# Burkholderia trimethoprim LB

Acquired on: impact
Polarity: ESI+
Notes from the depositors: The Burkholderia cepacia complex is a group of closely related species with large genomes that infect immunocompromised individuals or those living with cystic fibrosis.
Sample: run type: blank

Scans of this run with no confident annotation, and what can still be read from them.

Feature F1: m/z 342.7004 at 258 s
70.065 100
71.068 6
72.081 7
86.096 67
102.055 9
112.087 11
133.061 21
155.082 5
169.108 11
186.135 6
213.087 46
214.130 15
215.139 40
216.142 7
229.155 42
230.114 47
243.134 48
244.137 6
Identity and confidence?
Fragments with one fitting formula: 112.087 C5H10N3+, 102.055 C4H8NO2+, 86.096 C5H12N+, 72.081 C4H10N+, 70.065 C4H8N+.

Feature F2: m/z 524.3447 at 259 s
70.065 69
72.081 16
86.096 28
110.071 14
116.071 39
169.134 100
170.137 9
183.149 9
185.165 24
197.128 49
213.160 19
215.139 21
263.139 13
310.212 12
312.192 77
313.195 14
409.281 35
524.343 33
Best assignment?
Peaks explained: 312.192 C15H26N3O4+, 197.128 C10H17N2O2+, 169.134 C9H17N2O+, 70.065 C4H8N+. [M+H]+ of C26H45N5O6; a weak lead is CC(C)CC(NC(=O)C(N)C(C)C)C(=O)N1CCCC1C(=O)NC(C(=O)N1CCCC1C(=O)O)C(C)C or something close to it.
Structure candidates for C26H45N5O6 [M+H]+, most likely first: CC(C)CC(NC(=O)C(N)C(C)C)C(=O)N1CCCC1C(=O)NC(C(=O)N1CCCC1C(=O)O)C(C)C (0.58) | CCC(C)C(NC(=O)C(N)C(C)C)C(=O)N1CCCC1C(=O)NC(C(=O)N1CCCC1C(=O)O)C(C)C (in silico) (0.03) | not listed (0.39)

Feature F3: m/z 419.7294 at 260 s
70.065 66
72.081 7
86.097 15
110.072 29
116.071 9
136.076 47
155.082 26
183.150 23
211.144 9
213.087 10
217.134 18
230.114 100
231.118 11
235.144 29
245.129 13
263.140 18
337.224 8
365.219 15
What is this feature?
Fragments with one fitting formula: 155.082 C7H11N2O2+, 136.076 C8H10NO+, 116.071 C5H10NO2+, 110.072 C5H8N3+, 86.097 C5H12N+, 72.081 C4H10N+, 70.065 C4H8N+.

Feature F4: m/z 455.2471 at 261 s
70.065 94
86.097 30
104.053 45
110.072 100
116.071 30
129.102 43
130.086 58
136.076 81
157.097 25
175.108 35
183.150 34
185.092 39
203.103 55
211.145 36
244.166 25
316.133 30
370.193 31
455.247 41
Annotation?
Fragments with one fitting formula: 157.097 C7H13N2O2+, 136.076 C8H10NO+, 130.086 C6H12NO2+, 129.102 C6H13N2O+, 116.071 C5H10NO2+, 86.097 C5H12N+, 70.065 C4H8N+.

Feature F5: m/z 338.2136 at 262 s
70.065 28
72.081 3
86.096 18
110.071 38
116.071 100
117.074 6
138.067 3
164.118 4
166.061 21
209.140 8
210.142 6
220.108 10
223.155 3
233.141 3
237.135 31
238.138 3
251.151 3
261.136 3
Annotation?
Fragments with one fitting formula: 116.071 C5H10NO2+, 110.071 C5H8N3+, 86.096 C5H12N+, 70.065 C4H8N+.

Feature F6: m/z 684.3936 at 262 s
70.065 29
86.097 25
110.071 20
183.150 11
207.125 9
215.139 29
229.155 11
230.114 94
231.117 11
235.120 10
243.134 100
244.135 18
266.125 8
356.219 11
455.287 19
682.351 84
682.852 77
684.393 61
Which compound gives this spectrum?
Ion C31H54N7O10+, likely [M+H]+ of C31H53N7O10; structure open. Class: Carboxylic acids and derivatives. A better scan would help confirm this.

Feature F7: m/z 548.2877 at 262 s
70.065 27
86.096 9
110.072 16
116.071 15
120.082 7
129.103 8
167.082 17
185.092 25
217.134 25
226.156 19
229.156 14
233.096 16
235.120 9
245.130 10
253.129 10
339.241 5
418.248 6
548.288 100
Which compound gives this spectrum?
Fragments with one fitting formula: 129.103 C6H13N2O+, 116.071 C5H10NO2+, 86.096 C5H12N+, 70.065 C4H8N+.

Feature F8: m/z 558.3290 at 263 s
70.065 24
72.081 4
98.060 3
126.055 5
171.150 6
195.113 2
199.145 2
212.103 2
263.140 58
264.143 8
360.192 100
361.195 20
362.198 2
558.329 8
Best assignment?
Fragment formulas: 360.192 C19H26N3O4+, 263.140 C14H19N2O3+, 70.065 C4H8N+. [M+H]+ of C29H43N5O6; probably CC(C)C(N)C(=O)NC(C(=O)N1CCCC1C(=O)N1CCCC1C(=O)NC(Cc1ccccc1)C(=O)O)C(C)C or a near isomer. Class: Polypeptides.
Structure candidates for C29H43N5O6 [M+H]+, most likely first: CC(C)C(N)C(=O)NC(C(=O)N1CCCC1C(=O)N1CCCC1C(=O)NC(Cc1ccccc1)C(=O)O)C(C)C (0.79) | not listed (0.21)

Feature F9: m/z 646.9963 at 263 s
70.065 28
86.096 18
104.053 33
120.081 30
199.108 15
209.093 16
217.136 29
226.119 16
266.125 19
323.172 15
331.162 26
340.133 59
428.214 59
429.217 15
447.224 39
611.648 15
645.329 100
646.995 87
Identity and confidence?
Fragments with one fitting formula: 86.096 C5H12N+, 70.065 C4H8N+.

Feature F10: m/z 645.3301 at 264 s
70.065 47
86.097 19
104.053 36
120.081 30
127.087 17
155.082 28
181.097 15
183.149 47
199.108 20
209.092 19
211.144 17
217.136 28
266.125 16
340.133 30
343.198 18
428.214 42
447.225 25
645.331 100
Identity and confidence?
Fragments with one fitting formula: 127.087 C6H11N2O+, 86.097 C5H12N+, 70.065 C4H8N+.

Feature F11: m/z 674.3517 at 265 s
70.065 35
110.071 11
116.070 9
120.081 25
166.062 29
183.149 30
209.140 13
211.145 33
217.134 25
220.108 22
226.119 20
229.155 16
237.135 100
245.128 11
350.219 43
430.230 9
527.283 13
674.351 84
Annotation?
Ion C32H48N7O9+, likely [M+H]+ of C32H47N7O9; structure open.

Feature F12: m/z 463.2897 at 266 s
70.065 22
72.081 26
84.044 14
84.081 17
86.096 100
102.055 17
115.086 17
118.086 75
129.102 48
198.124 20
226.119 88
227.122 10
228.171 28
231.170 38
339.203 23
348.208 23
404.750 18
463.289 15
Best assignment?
Fragments with one fitting formula: 129.102 C6H13N2O+, 118.086 C5H12NO2+, 115.086 C5H11N2O+, 102.055 C4H8NO2+, 86.096 C5H12N+, 84.081 C5H10N+, 72.081 C4H10N+, 70.065 C4H8N+.

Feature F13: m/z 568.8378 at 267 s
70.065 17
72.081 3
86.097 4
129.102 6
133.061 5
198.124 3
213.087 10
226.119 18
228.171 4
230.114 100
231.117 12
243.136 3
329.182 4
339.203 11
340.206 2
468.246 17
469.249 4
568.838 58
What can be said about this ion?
Fragments with one fitting formula: 129.102 C6H13N2O+, 70.065 C4H8N+.

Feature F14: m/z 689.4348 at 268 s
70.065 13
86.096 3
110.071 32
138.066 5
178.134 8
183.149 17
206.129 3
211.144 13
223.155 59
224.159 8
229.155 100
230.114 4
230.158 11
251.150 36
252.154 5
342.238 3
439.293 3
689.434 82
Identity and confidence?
[M+H]+ of C34H56N8O7; a weak lead is CC(C)CC(NC(=O)C1CCCN1C(=O)C(CC(C)C)NC(=O)C1CCCN1C(=O)C(CC(C)C)NC(=O)C(N)Cc1cnc[nH]1)C(=O)O or something close to it.
Structure candidates for C34H56N8O7 [M+H]+, most likely first: CC(C)CC(NC(=O)C1CCCN1C(=O)C(CC(C)C)NC(=O)C1CCCN1C(=O)C(CC(C)C)NC(=O)C(N)Cc1cnc[nH]1)C(=O)O (0.31) | CC(C)CC(N)C(=O)NC(Cc1cnc[nH]1)C(=O)NC(CC(C)C)C(=O)N1CCCC1C(=O)NC(CC(C)C)C(=O)N1CCCC1C(=O)O (0.04) | not listed (0.65)

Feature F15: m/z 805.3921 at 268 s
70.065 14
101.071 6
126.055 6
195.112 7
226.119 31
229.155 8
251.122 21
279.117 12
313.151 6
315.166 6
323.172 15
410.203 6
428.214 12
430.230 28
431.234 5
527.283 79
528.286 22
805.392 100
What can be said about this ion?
Ion C37H57N8O10S+, likely [M+H]+ of C37H56N8O10S; structure open.
Structure candidates for C37H56N8O10S [M+H]+, most likely first: CSCCC(N)C(=O)NC(Cc1ccccc1)C(=O)N1CCCC1C(=O)N1CCCC1C(=O)NC(CCC(N)=O)C(=O)NC(CO)C(=O)NC(C(=O)O)C(C)C (in silico) (0.19) | not listed (0.81)

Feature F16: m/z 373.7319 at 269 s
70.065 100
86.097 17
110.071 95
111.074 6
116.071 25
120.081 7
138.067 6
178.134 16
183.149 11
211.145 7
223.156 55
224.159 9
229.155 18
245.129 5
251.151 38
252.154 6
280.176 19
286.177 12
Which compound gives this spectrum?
Fragments with one fitting formula: 116.071 C5H10NO2+, 110.071 C5H8N3+, 86.097 C5H12N+, 70.065 C4H8N+.

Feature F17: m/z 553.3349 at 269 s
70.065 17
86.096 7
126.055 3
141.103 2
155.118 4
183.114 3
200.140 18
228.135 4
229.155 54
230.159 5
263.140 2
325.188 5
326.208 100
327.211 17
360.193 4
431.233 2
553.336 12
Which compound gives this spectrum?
[M+H]+ of C26H44N6O7; a weak lead is CCC(C)C(NC(=O)C(N)CC(N)=O)C(=O)N1CCCC1C(=O)N1CCCC1C(=O)NC(CC(C)C)C(=O)O or something close to it.
Structure candidates for C26H44N6O7 [M+H]+, most likely first: CCC(C)C(NC(=O)C(N)CC(N)=O)C(=O)N1CCCC1C(=O)N1CCCC1C(=O)NC(CC(C)C)C(=O)O (0.30) | CCC(C)C(NC(=O)C1CCCN1C(=O)C1CCCN1C(=O)C(NC(=O)C(N)CC(N)=O)C(C)CC)C(=O)O (in silico) (0.10) | not listed (0.60)

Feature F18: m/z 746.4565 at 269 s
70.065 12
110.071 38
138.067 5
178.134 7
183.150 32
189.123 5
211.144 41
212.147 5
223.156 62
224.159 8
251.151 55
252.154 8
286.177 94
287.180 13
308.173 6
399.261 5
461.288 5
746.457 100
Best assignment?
Ion C36H60N9O8+, likely [M+H]+ of C36H59N9O8; structure open.

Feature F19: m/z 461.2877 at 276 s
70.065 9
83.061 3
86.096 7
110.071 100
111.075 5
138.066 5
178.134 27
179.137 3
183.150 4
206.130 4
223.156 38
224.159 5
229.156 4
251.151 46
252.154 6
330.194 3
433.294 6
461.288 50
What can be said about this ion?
Tentative formulas, best first: C23H37N6O4+ 0.12. Fragments with one fitting formula: 110.071 C5H8N3+, 86.096 C5H12N+, 70.065 C4H8N+.

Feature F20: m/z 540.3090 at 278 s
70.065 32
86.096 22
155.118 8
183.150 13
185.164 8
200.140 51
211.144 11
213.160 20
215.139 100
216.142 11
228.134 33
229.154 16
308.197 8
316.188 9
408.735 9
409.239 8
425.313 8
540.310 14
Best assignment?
Fragments with one fitting formula: 155.118 C8H15N2O+, 86.096 C5H12N+, 70.065 C4H8N+.

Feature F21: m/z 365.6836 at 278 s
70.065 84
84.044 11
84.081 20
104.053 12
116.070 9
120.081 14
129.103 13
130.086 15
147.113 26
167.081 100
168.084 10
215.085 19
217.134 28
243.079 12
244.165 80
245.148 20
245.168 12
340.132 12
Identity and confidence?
Fragments with one fitting formula: 147.113 C6H15N2O2+, 130.086 C6H12NO2+, 129.103 C6H13N2O+, 116.070 C5H10NO2+, 84.081 C5H10N+, 84.044 C4H6NO+, 70.065 C4H8N+.

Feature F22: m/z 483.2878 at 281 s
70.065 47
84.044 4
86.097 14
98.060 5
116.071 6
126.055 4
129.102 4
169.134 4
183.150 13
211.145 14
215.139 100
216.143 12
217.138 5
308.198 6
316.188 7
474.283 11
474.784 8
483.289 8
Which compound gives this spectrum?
Fragments with one fitting formula: 116.071 C5H10NO2+, 86.097 C5H12N+, 70.065 C4H8N+.

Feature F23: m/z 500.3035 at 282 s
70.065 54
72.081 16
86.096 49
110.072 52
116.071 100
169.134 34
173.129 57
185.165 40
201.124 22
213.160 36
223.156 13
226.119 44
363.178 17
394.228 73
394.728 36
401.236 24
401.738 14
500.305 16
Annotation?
Fragments with one fitting formula: 173.129 C8H17N2O2+, 169.134 C9H17N2O+, 116.071 C5H10NO2+, 86.096 C5H12N+, 72.081 C4H10N+, 70.065 C4H8N+.

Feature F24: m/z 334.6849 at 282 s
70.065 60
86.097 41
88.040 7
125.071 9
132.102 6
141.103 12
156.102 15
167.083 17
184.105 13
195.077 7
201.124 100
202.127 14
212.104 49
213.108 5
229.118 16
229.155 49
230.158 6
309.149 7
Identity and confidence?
Fragments with one fitting formula: 132.102 C6H14NO2+, 125.071 C6H9N2O+, 86.097 C5H12N+, 70.065 C4H8N+.

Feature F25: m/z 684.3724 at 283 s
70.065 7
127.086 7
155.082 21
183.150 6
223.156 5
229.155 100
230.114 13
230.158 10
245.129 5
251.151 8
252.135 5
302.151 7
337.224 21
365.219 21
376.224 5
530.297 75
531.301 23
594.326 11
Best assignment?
Ion C34H50N7O8+, likely [M+H]+ of C34H49N7O8; structure open. Class: Polypeptides.
